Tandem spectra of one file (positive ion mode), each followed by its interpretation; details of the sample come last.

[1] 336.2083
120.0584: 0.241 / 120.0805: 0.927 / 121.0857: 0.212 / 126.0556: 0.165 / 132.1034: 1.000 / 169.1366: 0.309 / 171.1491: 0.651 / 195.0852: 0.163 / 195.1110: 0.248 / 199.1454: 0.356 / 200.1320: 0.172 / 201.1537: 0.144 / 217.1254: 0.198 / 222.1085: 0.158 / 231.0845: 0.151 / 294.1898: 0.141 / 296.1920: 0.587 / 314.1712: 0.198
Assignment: Fragments with one fitting formula: 132.1034 C6H14NO2+. No formula scored well. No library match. tR 211 s.

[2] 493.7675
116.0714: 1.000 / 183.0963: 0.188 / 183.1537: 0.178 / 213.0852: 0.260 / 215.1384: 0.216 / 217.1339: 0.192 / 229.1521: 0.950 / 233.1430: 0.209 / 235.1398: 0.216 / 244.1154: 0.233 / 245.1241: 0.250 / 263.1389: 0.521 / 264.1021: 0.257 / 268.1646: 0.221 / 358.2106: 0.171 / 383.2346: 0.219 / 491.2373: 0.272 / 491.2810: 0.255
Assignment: Fragments with one fitting formula: 116.0714 C5H10NO2+. No formula scored well. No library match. tR 219 s.

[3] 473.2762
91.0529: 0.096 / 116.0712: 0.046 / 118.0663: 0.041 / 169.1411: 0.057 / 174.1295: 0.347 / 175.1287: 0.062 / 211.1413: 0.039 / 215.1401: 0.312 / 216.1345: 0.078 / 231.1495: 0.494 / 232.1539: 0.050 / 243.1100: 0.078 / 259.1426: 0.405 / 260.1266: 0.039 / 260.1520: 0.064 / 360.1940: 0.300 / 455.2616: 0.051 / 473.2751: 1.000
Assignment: Ion formula probably C25H37N4O5+. tR 224 s.
Annotated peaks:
- 473.2751 C25H37N4O5+ precursor
- 455.2616 C25H35N4O4+
- 231.1495 C14H19N2O+
- 216.1345 C9H18N3O3+
- 215.1401 C10H19N2O3+
- 174.1295 C12H16N+
- 118.0663 C8H8N+
- 116.0712 C5H10NO2+
- 91.0529 C7H7+

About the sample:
Source: Staphylococcus hominis
Mass spectrometer: maXis
Sample: extract: methanol; setting: healthy human skin isolate; material: bacterial culture supernatant extract; medium: Tryptic Soy Broth
Project: Staphylococcus healthy skin isolates
Repository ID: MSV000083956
